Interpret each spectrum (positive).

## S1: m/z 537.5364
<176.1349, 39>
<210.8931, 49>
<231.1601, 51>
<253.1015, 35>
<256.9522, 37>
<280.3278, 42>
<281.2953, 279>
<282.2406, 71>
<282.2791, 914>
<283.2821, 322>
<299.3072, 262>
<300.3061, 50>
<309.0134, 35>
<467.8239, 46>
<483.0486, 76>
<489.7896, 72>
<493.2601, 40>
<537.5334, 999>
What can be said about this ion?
Ion C34H69N2O2+, likely [M+H]+ of C34H68N2O2; structure open. This scan alone may not settle the call. Observed at 10.3 min.
Candidates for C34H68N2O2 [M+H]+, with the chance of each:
0.25 N-[2-(hexadecanoylamino)ethyl]hexadecanamide, CCCCCCCCCCCCCCCC(=O)NCCNC(=O)CCCCCCCCCCCCCCC
0.06 2-hexyl-N-[2-(2-hexyldecanoylamino)ethyl]decanamide, CCCCCCCCC(CCCCCC)C(=O)NCCNC(=O)C(CCCCCC)CCCCCCCC
0.69 not listed

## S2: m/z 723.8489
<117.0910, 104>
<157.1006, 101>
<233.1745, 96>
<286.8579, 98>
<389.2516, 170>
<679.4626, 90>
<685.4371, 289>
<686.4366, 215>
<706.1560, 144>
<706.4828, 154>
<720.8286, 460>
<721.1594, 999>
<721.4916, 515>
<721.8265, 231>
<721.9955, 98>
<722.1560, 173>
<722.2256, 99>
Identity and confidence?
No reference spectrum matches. No confident formula. By mass alone: 157.1006 C12H13+, 117.0910 C6H13O2+. Observed at 10.2 min.

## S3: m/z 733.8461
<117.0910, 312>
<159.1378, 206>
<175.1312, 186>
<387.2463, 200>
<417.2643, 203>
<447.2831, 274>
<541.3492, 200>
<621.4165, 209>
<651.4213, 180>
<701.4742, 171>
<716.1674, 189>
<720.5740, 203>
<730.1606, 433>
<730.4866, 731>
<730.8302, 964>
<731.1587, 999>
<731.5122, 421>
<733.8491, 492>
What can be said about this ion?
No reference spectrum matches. No confident formula. By mass alone: 159.1378 C9H19O2+, 117.0910 C6H13O2+. Observed at 9.8 min.

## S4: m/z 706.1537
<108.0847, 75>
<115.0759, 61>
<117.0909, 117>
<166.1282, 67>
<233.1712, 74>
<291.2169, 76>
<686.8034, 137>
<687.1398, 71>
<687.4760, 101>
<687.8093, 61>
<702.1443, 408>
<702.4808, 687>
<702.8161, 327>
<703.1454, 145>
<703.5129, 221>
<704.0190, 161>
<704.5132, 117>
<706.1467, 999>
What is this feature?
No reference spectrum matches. No confident formula. By mass alone: 117.0909 C6H13O2+, 115.0759 C6H11O2+. Observed at 9.8 min.

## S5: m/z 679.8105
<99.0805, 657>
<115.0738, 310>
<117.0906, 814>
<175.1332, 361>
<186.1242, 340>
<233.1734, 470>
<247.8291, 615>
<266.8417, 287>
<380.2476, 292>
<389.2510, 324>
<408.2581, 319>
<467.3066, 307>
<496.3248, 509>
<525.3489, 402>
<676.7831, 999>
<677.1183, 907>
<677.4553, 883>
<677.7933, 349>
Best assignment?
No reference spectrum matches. No confident formula. By mass alone: 99.0805 C6H11O+. Observed at 9.7 min.

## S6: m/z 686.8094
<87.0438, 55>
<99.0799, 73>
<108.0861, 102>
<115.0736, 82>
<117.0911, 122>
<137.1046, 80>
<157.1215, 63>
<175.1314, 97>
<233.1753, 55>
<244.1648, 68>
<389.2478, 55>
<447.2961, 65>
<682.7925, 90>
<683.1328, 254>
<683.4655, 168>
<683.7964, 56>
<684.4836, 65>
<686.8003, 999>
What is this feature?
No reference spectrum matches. No confident formula. By mass alone: 117.0911 C6H13O2+, 87.0438 C4H7O2+. Observed at 9.6 min.

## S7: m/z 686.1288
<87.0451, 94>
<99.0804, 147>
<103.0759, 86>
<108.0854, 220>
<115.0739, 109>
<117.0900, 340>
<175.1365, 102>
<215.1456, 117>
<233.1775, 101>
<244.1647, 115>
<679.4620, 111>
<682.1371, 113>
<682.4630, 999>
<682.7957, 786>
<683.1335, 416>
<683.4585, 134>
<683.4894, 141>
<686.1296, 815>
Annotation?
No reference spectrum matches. No confident formula. By mass alone: 103.0759 C5H11O2+, 99.0804 C6H11O+. Observed at 9.7 min.

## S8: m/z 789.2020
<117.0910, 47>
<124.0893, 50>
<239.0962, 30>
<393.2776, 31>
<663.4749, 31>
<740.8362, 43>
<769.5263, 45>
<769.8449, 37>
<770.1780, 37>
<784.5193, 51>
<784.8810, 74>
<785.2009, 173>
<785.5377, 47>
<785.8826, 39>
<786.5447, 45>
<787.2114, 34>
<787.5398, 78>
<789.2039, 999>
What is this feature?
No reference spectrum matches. No confident formula. By mass alone: 117.0910 C6H13O2+. Observed at 10.1 min.

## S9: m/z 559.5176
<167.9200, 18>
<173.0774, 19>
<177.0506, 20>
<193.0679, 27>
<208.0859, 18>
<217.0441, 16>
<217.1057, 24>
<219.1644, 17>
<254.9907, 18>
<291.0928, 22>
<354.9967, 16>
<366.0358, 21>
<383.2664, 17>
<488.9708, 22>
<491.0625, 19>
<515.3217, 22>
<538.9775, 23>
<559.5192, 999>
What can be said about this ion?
Tentative composition C34H68N2NaO2+. This ion alone may not settle the call. Observed at 10.3 min.

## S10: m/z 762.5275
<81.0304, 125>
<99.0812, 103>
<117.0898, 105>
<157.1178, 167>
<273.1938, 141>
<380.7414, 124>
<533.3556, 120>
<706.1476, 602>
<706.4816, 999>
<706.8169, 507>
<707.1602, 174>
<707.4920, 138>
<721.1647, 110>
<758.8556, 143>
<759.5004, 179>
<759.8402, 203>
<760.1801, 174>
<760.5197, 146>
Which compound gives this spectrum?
Tentative composition C40H77NO10P+. Much of the strong signal is not assigned to this ion. Observed at 10.0 min.

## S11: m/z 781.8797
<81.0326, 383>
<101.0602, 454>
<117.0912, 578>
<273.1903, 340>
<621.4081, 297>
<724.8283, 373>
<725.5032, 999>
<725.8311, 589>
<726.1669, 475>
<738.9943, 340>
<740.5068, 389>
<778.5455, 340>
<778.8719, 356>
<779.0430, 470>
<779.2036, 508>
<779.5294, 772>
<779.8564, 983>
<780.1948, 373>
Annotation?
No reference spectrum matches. No confident formula. By mass alone: 117.0912 C6H13O2+, 101.0602 C5H9O2+. Observed at 10.1 min.

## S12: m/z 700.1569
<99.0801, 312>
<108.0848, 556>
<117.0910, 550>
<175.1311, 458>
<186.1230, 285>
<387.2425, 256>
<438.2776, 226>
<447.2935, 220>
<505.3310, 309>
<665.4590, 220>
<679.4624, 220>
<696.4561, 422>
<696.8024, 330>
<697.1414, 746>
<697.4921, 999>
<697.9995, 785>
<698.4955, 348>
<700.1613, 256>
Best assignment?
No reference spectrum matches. No confident formula. By mass alone: 117.0910 C6H13O2+, 99.0801 C6H11O+. Observed at 9.7 min.

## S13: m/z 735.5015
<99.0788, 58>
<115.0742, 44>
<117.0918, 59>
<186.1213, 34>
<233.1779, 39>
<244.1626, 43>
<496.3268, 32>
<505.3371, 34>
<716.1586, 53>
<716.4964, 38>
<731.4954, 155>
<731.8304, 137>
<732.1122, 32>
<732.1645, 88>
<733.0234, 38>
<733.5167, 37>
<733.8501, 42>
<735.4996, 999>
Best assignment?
Tentative composition C42H71O10+. This scan alone may not settle the call. Observed at 9.7 min.

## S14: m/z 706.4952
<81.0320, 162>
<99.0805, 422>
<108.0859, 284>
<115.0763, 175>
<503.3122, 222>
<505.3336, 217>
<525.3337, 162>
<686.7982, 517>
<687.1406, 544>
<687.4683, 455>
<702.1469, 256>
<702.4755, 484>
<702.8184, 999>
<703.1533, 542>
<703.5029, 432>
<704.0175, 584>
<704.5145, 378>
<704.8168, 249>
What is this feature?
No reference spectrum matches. No confident formula. By mass alone: 99.0805 C6H11O+. Observed at 9.8 min.

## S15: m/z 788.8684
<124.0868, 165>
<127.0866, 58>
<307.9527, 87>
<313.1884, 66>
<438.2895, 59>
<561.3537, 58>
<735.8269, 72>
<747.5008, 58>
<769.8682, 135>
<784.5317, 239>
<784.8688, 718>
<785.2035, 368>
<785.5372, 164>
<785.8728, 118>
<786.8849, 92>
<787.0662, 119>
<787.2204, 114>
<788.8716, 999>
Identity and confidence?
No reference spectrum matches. No confident formula. By mass alone: 127.0866 C6H11N2O+, 124.0868 C6H10N3+. Observed at 10.1 min.

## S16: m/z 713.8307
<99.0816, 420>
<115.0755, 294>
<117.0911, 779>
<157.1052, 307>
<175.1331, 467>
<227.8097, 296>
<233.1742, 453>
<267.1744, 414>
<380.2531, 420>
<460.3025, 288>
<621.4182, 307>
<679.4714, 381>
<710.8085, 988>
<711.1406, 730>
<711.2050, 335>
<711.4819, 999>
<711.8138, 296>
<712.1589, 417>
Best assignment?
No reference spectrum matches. No confident formula. By mass alone: 117.0911 C6H13O2+, 115.0755 C6H11O2+. Observed at 9.8 min.

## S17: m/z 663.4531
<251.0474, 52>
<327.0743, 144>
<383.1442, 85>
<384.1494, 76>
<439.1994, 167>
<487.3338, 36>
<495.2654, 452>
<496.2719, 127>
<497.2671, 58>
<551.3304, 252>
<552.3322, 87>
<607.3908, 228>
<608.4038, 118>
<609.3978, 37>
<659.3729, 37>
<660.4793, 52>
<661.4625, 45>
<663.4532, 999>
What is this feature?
[M+H]+ of C42H63O4P, probably Tris(2,4-di-tert-butylphenyl)phosphate, CC(C)(C)c1ccc(OP(=O)(Oc2ccc(C(C)(C)C)cc2C(C)(C)C)Oc2ccc(C(C)(C)C)cc2C(C)(C)C)c(C(C)(C)C)c1. Observed at 10.1 min.

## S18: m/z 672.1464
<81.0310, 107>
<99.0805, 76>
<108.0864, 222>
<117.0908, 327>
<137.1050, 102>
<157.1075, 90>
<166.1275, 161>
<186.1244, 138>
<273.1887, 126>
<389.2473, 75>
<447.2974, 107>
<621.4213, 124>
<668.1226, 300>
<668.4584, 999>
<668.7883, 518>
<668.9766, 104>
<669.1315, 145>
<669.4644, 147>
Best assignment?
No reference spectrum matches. No confident formula. By mass alone: 157.1075 C6H13N4O+, 117.0908 C6H13O2+, 99.0805 C6H11O+. Observed at 9.7 min.

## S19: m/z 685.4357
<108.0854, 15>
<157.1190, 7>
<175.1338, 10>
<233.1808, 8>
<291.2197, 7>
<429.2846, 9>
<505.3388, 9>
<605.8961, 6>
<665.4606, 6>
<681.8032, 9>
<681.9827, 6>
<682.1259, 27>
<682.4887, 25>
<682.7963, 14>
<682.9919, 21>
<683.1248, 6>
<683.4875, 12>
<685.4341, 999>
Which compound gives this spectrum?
Ion formula C42H63NaO4P+; adduct and structure open. This ion alone may not settle the call. Observed at 10.0 min.

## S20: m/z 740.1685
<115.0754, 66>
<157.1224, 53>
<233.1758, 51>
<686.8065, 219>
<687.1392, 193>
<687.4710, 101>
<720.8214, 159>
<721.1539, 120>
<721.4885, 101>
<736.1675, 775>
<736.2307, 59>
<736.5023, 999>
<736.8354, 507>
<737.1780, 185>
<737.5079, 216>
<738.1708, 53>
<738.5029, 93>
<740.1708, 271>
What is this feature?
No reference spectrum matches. No confident formula. By mass alone: 157.1224 C9H17O2+, 115.0754 C6H11O2+. Observed at 9.9 min.

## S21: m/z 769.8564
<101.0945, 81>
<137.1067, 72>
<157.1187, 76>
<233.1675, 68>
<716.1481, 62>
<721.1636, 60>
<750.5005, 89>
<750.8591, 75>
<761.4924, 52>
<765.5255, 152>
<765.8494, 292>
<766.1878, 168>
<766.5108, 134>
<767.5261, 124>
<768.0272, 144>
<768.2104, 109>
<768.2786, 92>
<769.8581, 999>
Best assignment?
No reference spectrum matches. No confident formula. By mass alone: 137.1067 C8H13N2+. Observed at 9.8 min.

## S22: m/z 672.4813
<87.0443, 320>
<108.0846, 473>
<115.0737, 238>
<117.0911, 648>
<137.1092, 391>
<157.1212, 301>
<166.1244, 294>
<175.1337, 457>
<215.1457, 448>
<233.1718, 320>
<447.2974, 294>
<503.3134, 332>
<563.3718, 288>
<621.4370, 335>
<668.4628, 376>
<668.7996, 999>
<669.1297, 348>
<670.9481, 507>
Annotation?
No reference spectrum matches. No confident formula. By mass alone: 117.0911 C6H13O2+, 87.0443 C4H7O2+. Observed at 9.7 min.

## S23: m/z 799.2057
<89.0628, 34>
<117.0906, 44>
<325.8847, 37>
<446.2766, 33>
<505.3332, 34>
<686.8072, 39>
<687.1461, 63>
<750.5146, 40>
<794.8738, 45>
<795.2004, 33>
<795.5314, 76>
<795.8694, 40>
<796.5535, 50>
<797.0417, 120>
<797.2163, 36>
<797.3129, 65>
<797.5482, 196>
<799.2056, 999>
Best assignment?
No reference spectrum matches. No confident formula. By mass alone: 117.0906 C6H13O2+. Observed at 9.8 min.

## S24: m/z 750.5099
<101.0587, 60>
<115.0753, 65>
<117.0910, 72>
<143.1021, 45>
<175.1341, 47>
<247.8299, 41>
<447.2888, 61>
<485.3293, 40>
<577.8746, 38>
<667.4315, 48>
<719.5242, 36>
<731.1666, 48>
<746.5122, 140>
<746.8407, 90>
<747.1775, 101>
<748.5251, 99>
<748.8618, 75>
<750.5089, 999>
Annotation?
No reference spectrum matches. No confident formula. By mass alone: 117.0910 C6H13O2+, 115.0753 C6H11O2+. Observed at 9.6 min.
